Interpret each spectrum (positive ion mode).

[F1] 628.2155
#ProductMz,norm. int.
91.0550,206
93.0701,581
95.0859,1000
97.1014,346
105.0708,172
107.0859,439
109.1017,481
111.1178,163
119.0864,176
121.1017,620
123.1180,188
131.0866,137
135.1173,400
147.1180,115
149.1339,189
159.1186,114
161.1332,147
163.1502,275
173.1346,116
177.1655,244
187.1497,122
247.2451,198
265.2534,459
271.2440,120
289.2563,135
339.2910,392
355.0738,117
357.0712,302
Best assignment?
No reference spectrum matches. No confident formula. By mass alone: 161.1332 C12H17+, 135.1173 C10H15+, 131.0866 C10H11+, 121.1017 C9H13+, 119.0864 C9H11+, 111.1178 C8H15+, 109.1017 C8H13+, 107.0859 C8H11+, 105.0708 C8H9+, 97.1014 C7H13+, 95.0859 C7H11+, 93.0701 C7H9+, 91.0550 C7H7+. Commonly read as 91.0550 (benzyl or tropylium), though other structures fit. It comes off at 16.4 min.

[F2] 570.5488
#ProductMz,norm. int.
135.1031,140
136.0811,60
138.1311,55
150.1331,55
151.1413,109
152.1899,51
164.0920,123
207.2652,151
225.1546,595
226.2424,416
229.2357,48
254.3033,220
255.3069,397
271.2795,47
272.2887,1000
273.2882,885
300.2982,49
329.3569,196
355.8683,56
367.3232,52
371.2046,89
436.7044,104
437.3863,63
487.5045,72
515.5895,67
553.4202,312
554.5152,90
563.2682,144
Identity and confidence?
Tentative composition C35H72NO4+. This scan alone may not settle the call. Much of the strong signal is not assigned to this ion. It comes off at 16.4 min.

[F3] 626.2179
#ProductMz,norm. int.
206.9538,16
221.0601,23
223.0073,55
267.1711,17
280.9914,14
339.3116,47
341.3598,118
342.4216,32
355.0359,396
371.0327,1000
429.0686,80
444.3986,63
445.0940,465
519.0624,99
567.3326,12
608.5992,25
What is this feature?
Likely siloxane background ion. This scan alone may not settle the call. (p = 0.93). It comes off at 16.4 min.

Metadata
Organism: Homo sapiens
Mass spectrometer: LTQ Orbitrap Velos
Treatment: viral protein S plasmid
Time: 48 h
Strain: HEK293T
Material: cells
Dataset: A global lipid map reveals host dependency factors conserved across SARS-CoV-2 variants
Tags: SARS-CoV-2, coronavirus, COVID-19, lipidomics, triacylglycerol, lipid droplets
